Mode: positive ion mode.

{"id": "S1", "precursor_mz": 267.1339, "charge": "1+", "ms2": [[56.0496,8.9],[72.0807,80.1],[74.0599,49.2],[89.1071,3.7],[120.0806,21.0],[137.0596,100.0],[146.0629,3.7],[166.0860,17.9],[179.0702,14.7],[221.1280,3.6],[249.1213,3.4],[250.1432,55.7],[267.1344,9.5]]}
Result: Tentative composition C13H19N2O4+. Retention time: 3.1 min.
Annotated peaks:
56.0496 C3H6N+
72.0807 C4H10N+
74.0599 C3H8NO+
120.0806 C8H10N+
137.0596 C8H9O2+
166.0860 C9H12NO2+
179.0702 C10H11O3+
267.1344 precursor

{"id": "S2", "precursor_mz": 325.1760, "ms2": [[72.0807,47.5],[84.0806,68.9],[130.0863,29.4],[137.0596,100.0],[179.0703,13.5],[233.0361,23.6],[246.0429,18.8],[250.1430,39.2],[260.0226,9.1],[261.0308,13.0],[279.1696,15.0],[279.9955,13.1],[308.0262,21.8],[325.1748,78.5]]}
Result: Likely formula C16H24N2O5 ([M+H]+, ion C16H25N2O5+). Retention time: 3.1 min.
Annotated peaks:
72.0807 C4H10N+
84.0806 C5H10N+
130.0863 C6H12NO2+
137.0596 C8H9O2+
179.0703 C10H11O3+
250.1430 C14H20NO3+
279.1696 C15H23N2O3+
325.1748 precursor

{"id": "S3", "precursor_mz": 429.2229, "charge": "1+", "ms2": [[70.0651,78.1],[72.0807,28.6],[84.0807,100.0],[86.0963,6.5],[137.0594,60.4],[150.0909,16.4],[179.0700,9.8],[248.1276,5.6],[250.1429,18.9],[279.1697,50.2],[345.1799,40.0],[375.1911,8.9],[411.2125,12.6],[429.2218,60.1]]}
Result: Likely formula C20H32N2O8 ([M+H]+, ion C20H33N2O8+). A better scan would help confirm this. Retention time: 3.1 min.
Annotated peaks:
70.0651 C4H8N+
72.0807 C4H10N+
84.0807 C5H10N+
86.0963 C5H12N+
137.0594 C8H9O2+
150.0909 C9H12NO+
179.0700 C10H11O3+
248.1276 C14H18NO3+
250.1429 C14H20NO3+
279.1697 C15H23N2O3+
345.1799 C19H25N2O4+
375.1911 C20H27N2O5+
411.2125 C20H31N2O7+
429.2218 precursor
Chance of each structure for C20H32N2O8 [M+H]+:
0.18 COc1cc(CCC(=O)NCCCCNCC(=O)C(O)C(O)C(O)CO)ccc1O (in silico)
0.82 none of these

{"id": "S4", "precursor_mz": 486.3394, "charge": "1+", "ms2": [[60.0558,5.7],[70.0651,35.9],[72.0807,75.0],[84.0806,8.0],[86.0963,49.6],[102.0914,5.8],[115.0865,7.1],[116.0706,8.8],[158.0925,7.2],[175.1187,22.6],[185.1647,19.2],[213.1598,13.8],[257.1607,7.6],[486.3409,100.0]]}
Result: Likely formula C22H43N7O5 ([M+H]+, ion C22H44N7O5+). Retention time: 3.2 min.
Annotated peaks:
70.0651 C4H8N+
72.0807 C4H10N+
84.0806 C5H10N+
86.0963 C5H12N+
102.0914 C5H12NO+
115.0865 C5H11N2O+
116.0706 C5H10NO2+
158.0925 C6H12N3O2+
175.1187 C6H15N4O2+
185.1647 C10H21N2O+
213.1598 C11H21N2O2+
257.1607 C11H21N4O3+
486.3409 precursor

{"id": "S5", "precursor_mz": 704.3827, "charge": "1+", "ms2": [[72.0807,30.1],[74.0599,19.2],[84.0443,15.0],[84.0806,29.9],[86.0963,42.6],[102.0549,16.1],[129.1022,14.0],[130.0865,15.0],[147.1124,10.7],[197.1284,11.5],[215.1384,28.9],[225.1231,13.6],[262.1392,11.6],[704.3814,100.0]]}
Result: Likely formula C15H25N3O6 ([2M+NH4]+, ion C30H54N7O12+). Another ion of the same compound would help confirm this. Retention time: 3.2 min.
Annotated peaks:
72.0807 C4H10N+
74.0599 C3H8NO+
84.0443 C4H6NO+
84.0806 C5H10N+
86.0963 C5H12N+
102.0549 C4H8NO2+
129.1022 C6H13N2O+
130.0865 C6H12NO2+
147.1124 C6H15N2O2+
197.1284 C10H17N2O2+
215.1384 C10H19N2O3+
225.1231 C11H17N2O3+
262.1392 C10H20N3O5+
704.3814 precursor

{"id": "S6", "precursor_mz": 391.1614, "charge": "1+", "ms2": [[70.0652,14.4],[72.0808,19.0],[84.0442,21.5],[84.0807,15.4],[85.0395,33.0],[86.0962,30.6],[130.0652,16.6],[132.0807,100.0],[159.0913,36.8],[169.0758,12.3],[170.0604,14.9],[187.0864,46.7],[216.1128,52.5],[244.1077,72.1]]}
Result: Likely NCC(=O)NC(Cc1c[nH]c2ccccc12)C(=O)NC(CCC(=O)O)C(=O)O or a close isomer (C18H22N4O6, [M+H]+). Retention time: 3.2 min.
Annotated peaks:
70.0652 C4H8N+
72.0808 C4H10N+
84.0442 C4H6NO+
84.0807 C5H10N+
85.0395 C3H5N2O+
86.0962 C5H12N+
130.0652 C9H8N+
132.0807 C9H10N+
159.0913 C10H11N2+
169.0758 C11H9N2+
170.0604 C11H8NO+
187.0864 C11H11N2O+
216.1128 C12H14N3O+
244.1077 C13H14N3O2+
Chance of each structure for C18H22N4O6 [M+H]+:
0.76 NCC(=O)NC(Cc1c[nH]c2ccccc12)C(=O)NC(CCC(=O)O)C(=O)O
0.24 none of these

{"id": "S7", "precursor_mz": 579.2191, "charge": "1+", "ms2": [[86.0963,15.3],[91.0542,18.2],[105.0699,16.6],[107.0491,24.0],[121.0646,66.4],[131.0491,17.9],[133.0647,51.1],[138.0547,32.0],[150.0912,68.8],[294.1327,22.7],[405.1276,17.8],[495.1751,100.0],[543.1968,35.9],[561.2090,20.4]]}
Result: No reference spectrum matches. Candidate ion formulas, none certain: C27H35N2O12+ 0.74. If right, neutral C27H34N2O12, [M+H]+. Assuming C27H35N2O12+: assigned ions: 561.2090 C27H33N2O11+, 543.1968 C27H31N2O10+, 495.1751 C26H27N2O8+, 405.1276 C19H21N2O8+, 294.1327 C15H20NO5+, 150.0912 C9H12NO+, 138.0547 C7H8NO2+, 133.0647 C9H9O+, 131.0491 C9H7O+, 121.0646 C8H9O+, 107.0491 C7H7O+, 105.0699 C8H9+, 91.0542 C7H7+, 86.0963 C5H12N+. Mass differences fit H2O to 561.2090, 2 H2O to 543.1968. Retention time: 3.5 min.

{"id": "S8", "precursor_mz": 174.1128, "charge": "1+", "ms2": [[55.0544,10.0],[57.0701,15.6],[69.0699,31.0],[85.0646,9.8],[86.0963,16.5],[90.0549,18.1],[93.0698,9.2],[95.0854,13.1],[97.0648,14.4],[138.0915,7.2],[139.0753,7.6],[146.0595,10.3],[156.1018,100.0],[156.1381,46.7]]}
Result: Likely formula C8H15NO3 ([M+H]+, ion C8H16NO3+). A better scan would help confirm this. Retention time: 3.5 min.
Annotated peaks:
55.0544 C4H7+
57.0701 C4H9+
69.0699 C5H9+
85.0646 C5H9O+
86.0963 C5H12N+
90.0549 C3H8NO2+
93.0698 C7H9+
95.0854 C7H11+
97.0648 C6H9O+
138.0915 C8H12NO+
139.0753 C8H11O2+
156.1018 C8H14NO2+

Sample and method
Source: Mus musculus
Mass spectrometer: Q Exactive
Study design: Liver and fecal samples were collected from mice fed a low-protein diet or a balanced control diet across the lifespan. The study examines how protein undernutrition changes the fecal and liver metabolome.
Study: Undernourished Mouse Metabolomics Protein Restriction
